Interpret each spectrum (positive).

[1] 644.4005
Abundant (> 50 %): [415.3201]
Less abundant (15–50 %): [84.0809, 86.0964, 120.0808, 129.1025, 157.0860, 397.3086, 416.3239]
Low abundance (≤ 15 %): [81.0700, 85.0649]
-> Tentative composition C33H58NO11+. Class: Steroids and steroid derivatives. A better scan would help confirm this. Confidence 0.90. Retention time: 6.0 min.
Peaks:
- m/z 415.3201 C27H43O3+
- m/z 157.0860 C8H13O3+
- m/z 85.0649 C5H9O+
- m/z 81.0700 C6H9+

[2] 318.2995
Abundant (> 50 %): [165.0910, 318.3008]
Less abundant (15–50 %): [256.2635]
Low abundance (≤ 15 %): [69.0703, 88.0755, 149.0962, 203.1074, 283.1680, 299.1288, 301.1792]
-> Composition C18H40NO3+; not identified further. Retention time: 6.0 min.

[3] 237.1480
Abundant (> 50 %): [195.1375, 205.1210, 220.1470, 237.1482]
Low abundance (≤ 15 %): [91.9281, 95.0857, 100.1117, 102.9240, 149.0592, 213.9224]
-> Tentative composition C14H21O3+. Retention time: 6.0 min.

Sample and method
Organism or sample type: Homo sapiens
Acquired on: Q Exactive
Preparation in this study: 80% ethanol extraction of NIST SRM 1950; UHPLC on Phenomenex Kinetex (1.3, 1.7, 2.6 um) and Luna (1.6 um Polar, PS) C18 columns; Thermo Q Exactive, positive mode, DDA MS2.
Run details: material: serum (NIST SRM 1950); method: Kinetex 2.6 um C18; dose: dilution factor 1; extract: 80% ethanol
Study: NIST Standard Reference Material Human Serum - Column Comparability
